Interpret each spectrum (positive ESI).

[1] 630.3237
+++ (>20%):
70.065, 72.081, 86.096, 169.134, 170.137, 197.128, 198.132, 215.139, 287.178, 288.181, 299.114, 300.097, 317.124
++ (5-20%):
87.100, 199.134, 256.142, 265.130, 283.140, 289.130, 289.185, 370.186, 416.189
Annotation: Ion C30H44N7O8+, likely [M+H]+ of C30H43N7O8; structure open. This scan alone may not settle the call. Confidence 0.76. Eluted at 196 s.
Peaks: m/z 70.065 C4H8N+; m/z 72.081 C4H10N+; m/z 86.096 C5H12N+; m/z 169.134 C9H17N2O+; m/z 197.128 C10H17N2O2+; m/z 199.134 C11H19O3+; m/z 215.139 C10H19N2O3+; m/z 265.130 C12H17N4O3+; m/z 283.140 C12H19N4O4+; m/z 289.130 C14H17N4O3+; m/z 299.114 C15H15N4O3+; m/z 300.097 C15H14N3O4+; m/z 317.124 C15H17N4O4+; m/z 416.189 C15H26N7O7+

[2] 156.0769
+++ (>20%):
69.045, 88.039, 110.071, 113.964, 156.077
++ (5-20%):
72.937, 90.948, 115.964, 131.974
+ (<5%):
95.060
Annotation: Likely histidine, NC(Cc1c[nH]cn1)C(=O)O (C6H9N3O2, [M+H]+). This scan alone may not settle the call. Confidence 0.84. Eluted at 53 s.
Candidates for C6H9N3O2 [M+H]+, with the chance of each: 84% histidine, NC(Cc1c[nH]cn1)C(=O)O; 16% other
Peaks: m/z 69.045 C3H5N2+ loss of C3H5NO2; m/z 88.039 C3H6NO2+ loss of C3H4N2; m/z 95.060 C5H7N2+ loss of CH3NO2; m/z 110.071 C5H8N3+ histidine immonium; m/z 156.077 precursor

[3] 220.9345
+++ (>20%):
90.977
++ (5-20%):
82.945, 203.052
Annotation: Reads as inorganic or metal-containing ion. Confidence 0.65. Eluted at 34 s.

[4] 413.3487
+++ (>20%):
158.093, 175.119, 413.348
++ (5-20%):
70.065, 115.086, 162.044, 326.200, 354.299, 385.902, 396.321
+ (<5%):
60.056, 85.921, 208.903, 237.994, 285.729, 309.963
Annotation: Likely C16:0 N-Acyl Arginine, CCCCCCCCCCCCCCCC(=O)NC(CCCN=C(N)N)C(=O)O or a close isomer (C22H44N4O3, [M+H]+). Confidence 0.75. Eluted at 376 s.
Candidates for C22H44N4O3 [M+H]+, with the chance of each: 44% C16:0 N-Acyl Arginine, CCCCCCCCCCCCCCCC(=O)NC(CCCN=C(N)N)C(=O)O; 5% CCCCCCCCCCCCCCCC(=O)N(CCCC(N)C(=O)O)C(=N)N; 51% other
Peaks: m/z 70.065 C4H8N+; m/z 115.086 C5H11N2O+; m/z 158.093 C6H12N3O2+; m/z 175.119 C6H15N4O2+; m/z 396.321 C22H42N3O3+ loss of NH3; m/z 413.348 precursor

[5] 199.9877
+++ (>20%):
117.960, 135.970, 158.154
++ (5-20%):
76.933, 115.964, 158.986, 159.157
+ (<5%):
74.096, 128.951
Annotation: Reads as inorganic or metal-containing ion. Confidence 0.80. Eluted at 455 s.

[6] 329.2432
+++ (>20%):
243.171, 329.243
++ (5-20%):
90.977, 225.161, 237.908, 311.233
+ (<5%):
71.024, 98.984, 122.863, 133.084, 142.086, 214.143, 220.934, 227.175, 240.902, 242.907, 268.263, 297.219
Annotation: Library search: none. No formula scored well. Losses from the precursor: H2O to 311.233. Fragments with one fitting formula: 71.024 C2H3N2O+. Eluted at 395 s.

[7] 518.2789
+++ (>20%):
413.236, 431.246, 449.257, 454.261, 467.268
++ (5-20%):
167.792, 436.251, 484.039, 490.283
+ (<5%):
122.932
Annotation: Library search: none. Formula candidates: C25H44NO8S+ (score 0.15, explains 87%). Eluted at 365 s.

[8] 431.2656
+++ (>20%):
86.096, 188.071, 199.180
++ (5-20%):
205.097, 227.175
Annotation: Ion C23H35N4O4+, likely [M+H]+ of C23H34N4O4; structure open. Confidence 1.00. Eluted at 224 s.
Candidates for C23H34N4O4 [M+H]+, with the chance of each: 17% CC(C)CC(N)C(=O)NC(CC(C)C)C(=O)NC(Cc1c[nH]c2ccccc12)C(=O)O; 12% CCC(C)C(N)C(=O)NC(CC(C)C)C(=O)NC(Cc1c[nH]c2ccccc12)C(=O)O; 10% CCC(C)C(NC(=O)C(N)CC(C)C)C(=O)NC(Cc1c[nH]c2ccccc12)C(=O)O; 8% CCC(C)C(N)C(=O)NC(C(=O)NC(Cc1c[nH]c2ccccc12)C(=O)O)C(C)CC; 53% other
Peaks: m/z 86.096 C5H12N+; m/z 188.071 C11H10NO2+; m/z 199.180 C11H23N2O+; m/z 205.097 C11H13N2O2+; m/z 227.175 C12H23N2O2+

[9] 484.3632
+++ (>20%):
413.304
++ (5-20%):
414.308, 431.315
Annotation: Likely CC(CCCC(CO)C(=O)O)C1CCC2C3C(O)CC4CC(O)CCC4(C)C3CC(O)C12C or a close isomer (C27H46O6, [M+NH4]+). Confidence 0.83. Eluted at 361 s.
Candidates for C27H46O6 [M+NH4]+, with the chance of each: 29% CC(CCC(O)C(C)C(=O)O)C1CCC2C3C(O)CC4CC(O)CCC4(C)C3CC(O)C12C; 9% CC(CCCC(C)(O)C(=O)O)C1CCC2C3C(O)CC4CC(O)CCC4(C)C3CC(O)C12C; 8% CC(CC(O)CC(C)C1CCC2C3C(O)CC4CC(O)CCC4(C)C3CC(O)C12C)C(=O)O; 7% CC(CCCC(C)C1CCC2C3C(O)C(O)C4CC(O)CCC4(C)C3CC(O)C12C)C(=O)O; 5% CC(CCCC(CO)C(=O)O)C1CCC2C3C(O)CC4CC(O)CCC4(C)C3CC(O)C12C; 42% other
Peaks: m/z 413.304 C27H41O3+ loss of H9NO3; m/z 431.315 C27H43O4+ loss of 2 H2O + NH3

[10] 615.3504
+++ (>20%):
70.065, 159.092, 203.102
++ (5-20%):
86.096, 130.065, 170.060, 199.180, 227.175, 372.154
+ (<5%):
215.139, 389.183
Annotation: Ion formula probably C31H47N6O7+. Confidence 0.60. Eluted at 225 s.
Peaks: m/z 70.065 C4H8N+; m/z 86.096 C5H12N+; m/z 130.065 C9H8N+; m/z 159.092 C10H11N2+; m/z 170.060 C11H8NO+; m/z 199.180 C11H23N2O+; m/z 203.102 C8H15N2O4+; m/z 215.139 C10H19N2O3+; m/z 227.175 C12H23N2O2+; m/z 389.183 C19H25N4O5+

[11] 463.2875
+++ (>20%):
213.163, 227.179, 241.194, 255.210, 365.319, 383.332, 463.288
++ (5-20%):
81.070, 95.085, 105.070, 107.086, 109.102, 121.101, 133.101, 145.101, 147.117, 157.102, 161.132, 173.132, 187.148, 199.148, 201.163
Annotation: Ion C27H43O4S+, likely [M+H-2H2O]+ of C27H46O6S; structure open. Confidence 0.88. Eluted at 371 s.
Peaks: m/z 81.070 C6H9+; m/z 95.085 C7H11+; m/z 105.070 C8H9+; m/z 107.086 C8H11+; m/z 109.102 C8H13+; m/z 121.101 C9H13+; m/z 133.101 C10H13+; m/z 145.101 C11H13+; m/z 147.117 C11H15+; m/z 157.102 C12H13+; m/z 161.132 C12H17+; m/z 173.132 C13H17+; m/z 187.148 C14H19+; m/z 199.148 C15H19+; m/z 213.163 C16H21+; m/z 227.179 C17H23+; m/z 255.210 C19H27+; m/z 365.319 C27H41+ loss of H2O4S; m/z 383.332 C27H43O+ loss of SO3; m/z 463.288 precursor

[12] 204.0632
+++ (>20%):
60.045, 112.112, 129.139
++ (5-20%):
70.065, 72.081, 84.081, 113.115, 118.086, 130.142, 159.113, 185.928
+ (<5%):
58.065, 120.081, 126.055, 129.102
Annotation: Ion formula probably C9H11NNaO3+. Another ion of the same compound would help confirm this. Some main peaks are unassigned, so the spectrum may be mixed. Eluted at 67 s.

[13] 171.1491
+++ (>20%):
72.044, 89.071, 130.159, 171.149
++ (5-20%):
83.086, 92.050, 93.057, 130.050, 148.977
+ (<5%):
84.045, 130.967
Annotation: Tentatively 3-Cyclohexyl-1,1-dimethylurea, CN(C)C(=O)NC1CCCCC1 (C9H18N2O, [M+H]+). Confidence 0.52. Eluted at 495 s.
Candidates for C9H18N2O [M+H]+, with the chance of each: 52% 3-Cyclohexyl-1,1-dimethylurea, CN(C)C(=O)NC1CCCCC1; 48% other
Peaks: m/z 72.044 C3H6NO+ loss of C6H13N; m/z 83.086 C6H11+ loss of C3H8N2O; m/z 84.045 C4H6NO+ loss of C5H13N; m/z 89.071 C3H9N2O+ loss of C6H10; m/z 92.050 C6H6N+ loss of C3H13NO; m/z 93.057 C6H7N+•; m/z 171.149 precursor

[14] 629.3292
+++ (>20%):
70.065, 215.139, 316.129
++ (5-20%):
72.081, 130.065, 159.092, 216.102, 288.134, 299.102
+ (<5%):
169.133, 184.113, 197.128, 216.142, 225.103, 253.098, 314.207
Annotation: Ion formula probably C31H45N6O8+. Confidence 0.73. Eluted at 220 s.
Peaks: m/z 70.065 C4H8N+; m/z 72.081 C4H10N+; m/z 130.065 C9H8N+; m/z 159.092 C10H11N2+; m/z 169.133 C9H17N2O+; m/z 184.113 C13H14N+; m/z 197.128 C10H17N2O2+; m/z 215.139 C10H19N2O3+; m/z 216.102 C13H14NO2+; m/z 225.103 C14H13N2O+; m/z 253.098 C15H13N2O2+; m/z 288.134 C15H18N3O3+; m/z 299.102 C16H15N2O4+; m/z 314.207 C15H28N3O4+; m/z 316.129 C16H18N3O4+

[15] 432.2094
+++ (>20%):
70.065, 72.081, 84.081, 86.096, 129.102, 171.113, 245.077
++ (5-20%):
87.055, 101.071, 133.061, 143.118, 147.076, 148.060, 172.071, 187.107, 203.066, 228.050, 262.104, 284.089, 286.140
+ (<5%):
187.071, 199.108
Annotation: Ion C17H30N5O8+, likely [M+H]+ of C17H29N5O8; structure open. Class: Polypeptides. This scan alone may not settle the call. Confidence 0.91. Eluted at 111 s.
Peaks: m/z 70.065 C4H8N+; m/z 72.081 C4H10N+; m/z 84.081 C5H10N+; m/z 86.096 C5H12N+; m/z 87.055 C3H7N2O+; m/z 101.071 C4H9N2O+; m/z 129.102 C6H13N2O+; m/z 133.061 C4H9N2O3+; m/z 143.118 C7H15N2O+; m/z 147.076 C5H11N2O3+; m/z 148.060 C5H10NO4+; m/z 171.113 C8H15N2O2+; m/z 172.071 C6H10N3O3+; m/z 187.071 C7H11N2O4+; m/z 187.107 C8H15N2O3+; m/z 199.108 C9H15N2O3+; m/z 203.066 C7H11N2O5+; m/z 228.050 C9H10NO6+; m/z 245.077 C9H13N2O6+; m/z 262.104 C9H16N3O6+; m/z 284.089 C13H16O7+•; m/z 286.140 C12H20N3O5+

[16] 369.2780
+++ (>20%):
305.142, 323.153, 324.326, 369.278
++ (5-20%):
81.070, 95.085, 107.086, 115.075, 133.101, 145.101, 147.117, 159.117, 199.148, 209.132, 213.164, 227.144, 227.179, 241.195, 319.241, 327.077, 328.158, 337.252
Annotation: Ion formula C25H37O2+; adduct and structure open. This scan alone may not settle the call. Some main peaks are unassigned, so the spectrum may be mixed. Eluted at 402 s.

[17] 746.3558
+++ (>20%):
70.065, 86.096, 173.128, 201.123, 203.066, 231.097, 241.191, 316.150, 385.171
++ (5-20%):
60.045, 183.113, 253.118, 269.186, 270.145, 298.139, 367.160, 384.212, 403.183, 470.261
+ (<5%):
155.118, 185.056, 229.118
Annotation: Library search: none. Formula candidates: C30H56N3O18+ (score 0.10, explains 100%). Fragments with one fitting formula: 173.128 C8H17N2O2+, 86.096 C5H12N+, 70.065 C4H8N+, 60.045 C2H6NO+. Possible markers: 86.096 (leucine or isoleucine immonium), 70.065 (proline immonium). Eluted at 183 s.

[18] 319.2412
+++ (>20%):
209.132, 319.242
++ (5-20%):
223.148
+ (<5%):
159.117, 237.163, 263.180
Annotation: Ion formula probably C24H31+. Confidence 0.69. Eluted at 345 s.
Peaks: m/z 159.117 C12H15+; m/z 209.132 C16H17+; m/z 223.148 C17H19+ loss of C7H12; m/z 237.163 C18H21+ loss of C6H10; m/z 263.180 C20H23+ loss of C4H8; m/z 319.242 precursor

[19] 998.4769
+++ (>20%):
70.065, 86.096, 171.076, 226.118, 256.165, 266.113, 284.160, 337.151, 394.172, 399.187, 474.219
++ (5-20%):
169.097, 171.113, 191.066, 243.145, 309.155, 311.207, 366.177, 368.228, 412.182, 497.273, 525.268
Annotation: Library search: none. No formula scored well. Fragments with one fitting formula: 171.113 C8H15N2O2+, 171.076 C7H11N2O3+, 169.097 C8H13N2O2+, 86.096 C5H12N+, 70.065 C4H8N+. Possible markers: 86.096 (leucine or isoleucine immonium), 70.065 (proline immonium). Eluted at 191 s.

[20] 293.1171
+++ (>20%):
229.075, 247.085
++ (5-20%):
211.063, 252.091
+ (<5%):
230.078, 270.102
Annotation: Ion formula C19H17O3+; adduct and structure open. This scan alone may not settle the call. Some main peaks are unassigned, so the spectrum may be mixed. Eluted at 260 s.

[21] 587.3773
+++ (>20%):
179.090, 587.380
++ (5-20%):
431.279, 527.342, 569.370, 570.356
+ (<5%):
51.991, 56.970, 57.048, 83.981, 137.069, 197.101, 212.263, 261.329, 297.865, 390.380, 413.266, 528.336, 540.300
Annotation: Ion C30H52N4NaO6+, likely [M+Na]+ of C30H52N4O6; structure open. Eluted at 259 s.

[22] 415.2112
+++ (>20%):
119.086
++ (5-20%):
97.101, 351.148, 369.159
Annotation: Ion formula probably C24H31O6+. Confidence 0.84. Eluted at 374 s.
Candidates, with the chance of each: 29% Schizandrin, COc1cc2c(c(OC)c1OC)-c1c(cc(OC)c(OC)c1OC)CC(C)(O)C(C)C2 as [M+H-H2O]+; 7% Dimethyldibenzylidene sorbitol, Cc1ccc(C2OC3COC(c4ccc(C)c(C)c4)OC3C(C(O)CO)O2)cc1C as [M+H]+; 3% CCc1ccc(C2OC3COC(c4ccc(CC)cc4)OC3C(C(O)CO)O2)cc1 as [M+H]+; 61% other
Peaks: m/z 97.101 C7H13+; m/z 119.086 C9H11+

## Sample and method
Study organism: Mammalia
MS platform: Q Exactive
Preparation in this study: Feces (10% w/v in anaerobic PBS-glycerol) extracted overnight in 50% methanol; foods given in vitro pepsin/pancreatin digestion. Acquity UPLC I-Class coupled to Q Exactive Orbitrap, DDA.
Method: LC-MS/MS, Q Exactive, DDA
Extract: 50% methanol
Material: in vitro digested food
Title: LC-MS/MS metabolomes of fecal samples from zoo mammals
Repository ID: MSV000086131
